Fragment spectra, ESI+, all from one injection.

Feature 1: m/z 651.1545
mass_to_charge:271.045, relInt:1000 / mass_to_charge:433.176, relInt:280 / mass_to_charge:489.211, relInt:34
Best ion formula, uncertain: C29H31O17+. This scan alone may not settle the call. (p = 0.79). Observed at 46.7 min. Collision energy 35.
Assigned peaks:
271.045 C11H11O8+
Chance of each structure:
O=C(O)CC(=O)OCC1OC(Oc2cc3c(O)cc(O)cc3[o+]c2-c2ccc(O)cc2)C(OC2OCC(O)C(O)C2O)C(O)C1O as [M]+, p=0.11
Malonylapiin, O=C(O)CC(=O)OCC1OC(Oc2cc(O)c3c(=O)cc(-c4ccc(O)cc4)oc3c2)C(OC2OCC(O)(CO)C2O)C(O)C1O as [M+H]+, p=0.04
not listed, p=0.85

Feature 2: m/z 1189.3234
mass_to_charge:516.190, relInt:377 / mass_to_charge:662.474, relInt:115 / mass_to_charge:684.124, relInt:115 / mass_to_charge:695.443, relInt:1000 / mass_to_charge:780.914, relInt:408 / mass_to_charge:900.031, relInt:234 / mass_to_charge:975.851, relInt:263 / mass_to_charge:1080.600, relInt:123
Best ion formula, uncertain: C54H61O30+. This scan alone may not settle the call. Some main peaks are unassigned, so the spectrum may be mixed. Observed at 46.6 min. Collision energy 35.

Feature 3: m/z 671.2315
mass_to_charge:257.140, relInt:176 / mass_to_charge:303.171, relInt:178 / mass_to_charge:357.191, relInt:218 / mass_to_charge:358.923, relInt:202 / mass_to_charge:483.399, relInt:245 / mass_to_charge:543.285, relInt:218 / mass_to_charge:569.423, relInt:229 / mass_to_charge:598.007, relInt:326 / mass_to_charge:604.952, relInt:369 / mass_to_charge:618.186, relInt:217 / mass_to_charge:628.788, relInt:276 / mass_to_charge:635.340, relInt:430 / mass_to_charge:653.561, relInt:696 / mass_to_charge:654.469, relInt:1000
Best ion formula, uncertain: C32H40NaO14+. Some main peaks are unassigned, so the spectrum may be mixed. Observed at 46.6 min. Collision energy 35.

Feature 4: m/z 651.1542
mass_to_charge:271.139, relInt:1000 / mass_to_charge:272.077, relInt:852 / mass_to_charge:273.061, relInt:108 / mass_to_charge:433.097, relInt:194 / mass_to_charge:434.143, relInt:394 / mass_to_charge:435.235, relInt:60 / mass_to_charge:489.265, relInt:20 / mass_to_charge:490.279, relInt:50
Best ion formula, uncertain: C29H31O17+. This scan alone may not settle the call. Observed at 46.7 min. Collision energy 35.

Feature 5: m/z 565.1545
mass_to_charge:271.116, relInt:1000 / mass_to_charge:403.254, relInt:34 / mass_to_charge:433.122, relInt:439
Best ion formula, uncertain: C26H29O14+. This scan alone may not settle the call. Observed at 46.7 min. Collision energy 35.

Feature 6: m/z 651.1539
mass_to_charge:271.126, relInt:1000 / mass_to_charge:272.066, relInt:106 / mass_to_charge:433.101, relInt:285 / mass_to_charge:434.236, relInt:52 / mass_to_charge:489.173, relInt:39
Best ion formula, uncertain: C29H31O17+. This scan alone may not settle the call. Some main peaks are unassigned, so the spectrum may be mixed. Observed at 46.8 min. Collision energy 35.

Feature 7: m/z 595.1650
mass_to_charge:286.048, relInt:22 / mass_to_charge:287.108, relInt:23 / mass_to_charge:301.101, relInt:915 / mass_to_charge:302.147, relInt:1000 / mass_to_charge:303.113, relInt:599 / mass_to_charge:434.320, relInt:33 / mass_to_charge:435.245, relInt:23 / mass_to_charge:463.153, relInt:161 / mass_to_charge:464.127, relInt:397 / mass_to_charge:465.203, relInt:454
Best ion formula, uncertain: C27H31O15+. This scan alone may not settle the call. Some main peaks are unassigned, so the spectrum may be mixed. Observed at 46.5 min. Collision energy 35.

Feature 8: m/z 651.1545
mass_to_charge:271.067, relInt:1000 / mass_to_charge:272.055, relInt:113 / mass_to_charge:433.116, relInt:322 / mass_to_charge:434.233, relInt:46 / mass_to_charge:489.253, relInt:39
Best ion formula, uncertain: C29H31O17+. (p = 0.65). Observed at 46.7 min. Collision energy 35.
Assigned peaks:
271.067 C8H15O10+
Chance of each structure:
Apigenin 7-O-(6''-malonyl-apiosyl-glucoside), O=C(O)CC(=O)OCC1OC(OCC2OC(Oc3cc(O)c4c(=O)cc(-c5ccc(O)cc5)oc4c3)C(O)C(O)C2O)C(O)C1O as [M+H]+, p=0.22
O=C(O)CC(=O)OCC1OC(Oc2cc3c(O)cc(O)cc3[o+]c2-c2ccc(O)cc2)C(OC2OCC(O)C(O)C2O)C(O)C1O as [M]+, p=0.06
Malonylapiin, O=C(O)CC(=O)OCC1OC(Oc2cc(O)c3c(=O)cc(-c4ccc(O)cc4)oc3c2)C(OC2OCC(O)(CO)C2O)C(O)C1O as [M+H]+, p=0.05
not listed, p=0.67

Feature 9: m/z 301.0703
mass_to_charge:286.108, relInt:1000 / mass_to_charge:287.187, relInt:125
Best ion formula, uncertain: C16H13O6+. This scan alone may not settle the call. Some main peaks are unassigned, so the spectrum may be mixed. Observed at 46.6 min. Collision energy 35.

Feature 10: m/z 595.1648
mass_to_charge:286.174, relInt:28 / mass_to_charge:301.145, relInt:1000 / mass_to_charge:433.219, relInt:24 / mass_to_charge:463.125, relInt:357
Ion formula C27H31O15+; adduct and structure open. This scan alone may not settle the call. Observed at 46.4 min. Collision energy 35.

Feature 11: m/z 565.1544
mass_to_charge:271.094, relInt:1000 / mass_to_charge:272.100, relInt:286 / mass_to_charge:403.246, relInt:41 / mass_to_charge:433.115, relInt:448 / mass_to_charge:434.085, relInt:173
Best ion formula, uncertain: C26H29O14+. This scan alone may not settle the call. Observed at 46.4 min. Collision energy 35.

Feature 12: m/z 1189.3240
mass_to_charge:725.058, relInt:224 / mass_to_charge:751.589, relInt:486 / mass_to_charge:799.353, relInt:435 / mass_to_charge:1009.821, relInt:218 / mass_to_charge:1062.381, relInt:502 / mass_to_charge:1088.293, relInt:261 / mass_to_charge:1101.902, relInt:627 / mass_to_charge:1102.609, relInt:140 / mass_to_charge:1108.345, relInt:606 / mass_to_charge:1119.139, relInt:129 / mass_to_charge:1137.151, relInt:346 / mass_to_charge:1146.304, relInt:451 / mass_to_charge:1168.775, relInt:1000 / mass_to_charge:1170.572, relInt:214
Best ion formula, uncertain: C54H61O30+. This scan alone may not settle the call. Some main peaks are unassigned, so the spectrum may be mixed. Observed at 46.4 min. Collision energy 35.

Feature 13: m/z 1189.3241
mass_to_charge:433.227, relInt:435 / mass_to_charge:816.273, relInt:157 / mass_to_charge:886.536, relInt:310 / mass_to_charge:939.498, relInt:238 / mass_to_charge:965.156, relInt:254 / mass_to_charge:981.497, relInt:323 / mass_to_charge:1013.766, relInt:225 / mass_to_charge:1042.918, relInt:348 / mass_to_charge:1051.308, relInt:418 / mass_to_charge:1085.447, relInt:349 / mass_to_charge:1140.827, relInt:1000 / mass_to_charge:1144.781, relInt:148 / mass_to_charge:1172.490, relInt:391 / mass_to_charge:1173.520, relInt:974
Best ion formula, uncertain: C54H61O30+. This scan alone may not settle the call. Some main peaks are unassigned, so the spectrum may be mixed. Observed at 46.5 min. Collision energy 35.

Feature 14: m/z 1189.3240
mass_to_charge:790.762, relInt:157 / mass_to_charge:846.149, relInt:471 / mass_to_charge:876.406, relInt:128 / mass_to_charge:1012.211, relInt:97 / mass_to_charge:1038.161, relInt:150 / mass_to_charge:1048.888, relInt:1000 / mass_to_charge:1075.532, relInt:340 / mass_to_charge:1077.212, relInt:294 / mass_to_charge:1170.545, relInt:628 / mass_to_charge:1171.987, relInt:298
Best ion formula, uncertain: C54H61O30+. This scan alone may not settle the call. Some main peaks are unassigned, so the spectrum may be mixed. Observed at 46.5 min. Collision energy 35.

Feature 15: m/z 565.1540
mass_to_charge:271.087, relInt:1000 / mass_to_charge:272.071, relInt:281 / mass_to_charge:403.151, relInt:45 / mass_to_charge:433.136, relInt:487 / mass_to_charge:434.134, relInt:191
Best ion formula, uncertain: C26H29O14+. This scan alone may not settle the call. Some main peaks are unassigned, so the spectrum may be mixed. Observed at 46.4 min. Collision energy 35.

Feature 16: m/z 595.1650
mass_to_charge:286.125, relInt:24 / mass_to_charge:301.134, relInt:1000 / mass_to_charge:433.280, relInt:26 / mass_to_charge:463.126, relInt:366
Ion formula C27H31O15+; adduct and structure open. This scan alone may not settle the call. Some main peaks are unassigned, so the spectrum may be mixed. Observed at 46.8 min. Collision energy 35.

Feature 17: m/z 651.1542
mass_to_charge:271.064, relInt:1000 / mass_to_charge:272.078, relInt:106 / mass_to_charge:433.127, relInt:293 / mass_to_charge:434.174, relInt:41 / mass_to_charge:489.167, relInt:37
Best ion formula, uncertain: C29H31O17+. This scan alone may not settle the call. Observed at 46.7 min. Collision energy 35.

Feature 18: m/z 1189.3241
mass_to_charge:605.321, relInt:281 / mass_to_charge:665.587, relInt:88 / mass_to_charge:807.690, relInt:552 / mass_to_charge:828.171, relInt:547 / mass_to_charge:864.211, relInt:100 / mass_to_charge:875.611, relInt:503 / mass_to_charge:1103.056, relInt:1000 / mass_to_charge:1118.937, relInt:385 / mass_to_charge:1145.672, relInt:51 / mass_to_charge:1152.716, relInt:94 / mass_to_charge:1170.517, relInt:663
Best ion formula, uncertain: C54H61O30+. This scan alone may not settle the call. Some main peaks are unassigned, so the spectrum may be mixed. Observed at 46.4 min. Collision energy 35.

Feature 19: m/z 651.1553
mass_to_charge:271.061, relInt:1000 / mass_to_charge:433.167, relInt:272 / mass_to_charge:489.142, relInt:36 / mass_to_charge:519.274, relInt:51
Best ion formula, uncertain: C29H31O17+. This scan alone may not settle the call. (p = 0.83). Observed at 46.7 min. Collision energy 35.
Assigned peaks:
271.061 C15H11O5+
Chance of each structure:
Apigenin 7-O-(6''-malonyl-apiosyl-glucoside), O=C(O)CC(=O)OCC1OC(OCC2OC(Oc3cc(O)c4c(=O)cc(-c5ccc(O)cc5)oc4c3)C(O)C(O)C2O)C(O)C1O as [M+H]+, p=0.19
O=C(O)CC(=O)OCC1OC(Oc2cc3c(O)cc(O)cc3[o+]c2-c2ccc(O)cc2)C(OC2OCC(O)C(O)C2O)C(O)C1O as [M]+, p=0.07
Malonylapiin, O=C(O)CC(=O)OCC1OC(Oc2cc(O)c3c(=O)cc(-c4ccc(O)cc4)oc3c2)C(OC2OCC(O)(CO)C2O)C(O)C1O as [M+H]+, p=0.06
not listed, p=0.68

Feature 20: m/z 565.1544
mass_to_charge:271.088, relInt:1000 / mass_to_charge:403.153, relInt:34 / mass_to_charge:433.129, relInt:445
Best ion formula, uncertain: C26H29O14+. This scan alone may not settle the call. Some main peaks are unassigned, so the spectrum may be mixed. Observed at 46.7 min. Collision energy 35.

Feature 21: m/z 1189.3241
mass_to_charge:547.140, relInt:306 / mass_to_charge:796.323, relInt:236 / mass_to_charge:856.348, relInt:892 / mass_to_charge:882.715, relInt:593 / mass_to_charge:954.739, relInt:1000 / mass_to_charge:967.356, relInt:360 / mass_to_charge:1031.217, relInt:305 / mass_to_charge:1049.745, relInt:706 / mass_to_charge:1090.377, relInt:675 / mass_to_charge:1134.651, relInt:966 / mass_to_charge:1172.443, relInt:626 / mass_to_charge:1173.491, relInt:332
Best ion formula, uncertain: C54H61O30+. This scan alone may not settle the call. Some main peaks are unassigned, so the spectrum may be mixed. Observed at 46.5 min. Collision energy 35.

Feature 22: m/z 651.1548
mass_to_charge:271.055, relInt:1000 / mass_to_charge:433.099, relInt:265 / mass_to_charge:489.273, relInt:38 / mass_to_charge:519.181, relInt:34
Best ion formula, uncertain: C29H31O17+. (p = 0.81). Observed at 46.7 min. Collision energy 35.
Assigned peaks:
433.099 C17H21O13+
Chance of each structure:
O=C(O)CC(=O)OCC1OC(Oc2cc3c(O)cc(O)cc3[o+]c2-c2ccc(O)cc2)C(OC2OCC(O)C(O)C2O)C(O)C1O as [M]+, p=0.16
Malonylapiin, O=C(O)CC(=O)OCC1OC(Oc2cc(O)c3c(=O)cc(-c4ccc(O)cc4)oc3c2)C(OC2OCC(O)(CO)C2O)C(O)C1O as [M+H]+, p=0.06
not listed, p=0.78

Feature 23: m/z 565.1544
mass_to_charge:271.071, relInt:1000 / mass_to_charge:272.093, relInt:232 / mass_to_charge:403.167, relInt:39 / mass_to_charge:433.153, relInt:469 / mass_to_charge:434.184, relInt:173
Best ion formula, uncertain: C26H29O14+. This scan alone may not settle the call. Some main peaks are unassigned, so the spectrum may be mixed. Observed at 46.7 min. Collision energy 35.

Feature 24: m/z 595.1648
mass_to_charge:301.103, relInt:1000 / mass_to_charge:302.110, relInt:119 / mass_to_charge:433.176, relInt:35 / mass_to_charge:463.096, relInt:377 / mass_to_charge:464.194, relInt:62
Best ion formula, uncertain: C27H31O15+. (p = 0.64). Observed at 46.4 min. Collision energy 35.
Assigned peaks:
301.103 C24H13+
302.110 C24H14+•

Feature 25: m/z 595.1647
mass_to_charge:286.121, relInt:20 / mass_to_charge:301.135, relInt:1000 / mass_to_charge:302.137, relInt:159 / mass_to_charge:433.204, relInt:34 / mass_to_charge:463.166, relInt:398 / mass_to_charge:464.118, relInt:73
Best ion formula, uncertain: C27H31O15+. This scan alone may not settle the call. Some main peaks are unassigned, so the spectrum may be mixed. Observed at 46.4 min. Collision energy 35.

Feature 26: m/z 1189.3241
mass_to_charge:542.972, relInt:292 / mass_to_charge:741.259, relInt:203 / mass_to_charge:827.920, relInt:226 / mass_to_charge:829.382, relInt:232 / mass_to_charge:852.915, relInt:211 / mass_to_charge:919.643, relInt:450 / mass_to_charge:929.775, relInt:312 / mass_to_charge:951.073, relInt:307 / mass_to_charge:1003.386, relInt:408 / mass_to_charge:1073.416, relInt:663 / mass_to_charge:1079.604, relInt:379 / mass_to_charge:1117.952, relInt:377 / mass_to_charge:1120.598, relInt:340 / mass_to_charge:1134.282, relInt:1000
Best ion formula, uncertain: C54H61O30+. Some main peaks are unassigned, so the spectrum may be mixed. Observed at 46.5 min. Collision energy 35.

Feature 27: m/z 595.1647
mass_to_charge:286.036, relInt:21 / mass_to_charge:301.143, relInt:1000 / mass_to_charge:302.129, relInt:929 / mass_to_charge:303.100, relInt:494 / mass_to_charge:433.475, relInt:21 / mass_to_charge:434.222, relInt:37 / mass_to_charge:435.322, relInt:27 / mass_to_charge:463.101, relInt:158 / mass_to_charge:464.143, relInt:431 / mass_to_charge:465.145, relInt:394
Best ion formula, uncertain: C27H31O15+. This scan alone may not settle the call. (p = 0.90). Observed at 46.4 min. Collision energy 35.
Assigned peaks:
301.143 C18H21O4+
302.129 C21H18O2+•
303.100 C20H15O3+
463.101 C25H19O9+

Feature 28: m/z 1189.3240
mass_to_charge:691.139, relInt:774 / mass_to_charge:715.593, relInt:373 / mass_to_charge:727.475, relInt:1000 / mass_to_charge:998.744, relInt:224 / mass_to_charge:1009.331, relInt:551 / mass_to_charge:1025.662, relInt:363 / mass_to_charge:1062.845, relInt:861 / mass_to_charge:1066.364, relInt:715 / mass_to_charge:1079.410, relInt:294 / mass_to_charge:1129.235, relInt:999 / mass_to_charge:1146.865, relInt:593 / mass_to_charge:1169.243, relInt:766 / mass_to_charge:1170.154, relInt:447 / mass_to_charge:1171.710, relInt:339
Best ion formula, uncertain: C54H61O30+. This scan alone may not settle the call. Some main peaks are unassigned, so the spectrum may be mixed. Observed at 46.5 min. Collision energy 35.

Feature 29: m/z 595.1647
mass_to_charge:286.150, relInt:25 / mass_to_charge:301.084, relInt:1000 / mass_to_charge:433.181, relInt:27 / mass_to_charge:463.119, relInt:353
Ion formula C27H31O15+; adduct and structure open. This scan alone may not settle the call. Observed at 46.7 min. Collision energy 35.

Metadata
Listed for the study as a whole: Petroselinum crispum, blank sample
MS platform: LTQ-FT (Thermo Fisher Scientific)
This injection: organism: Petroselinum crispum; tissue: root; cultivar: Paramount
Study: LC-MS analysis of parsley
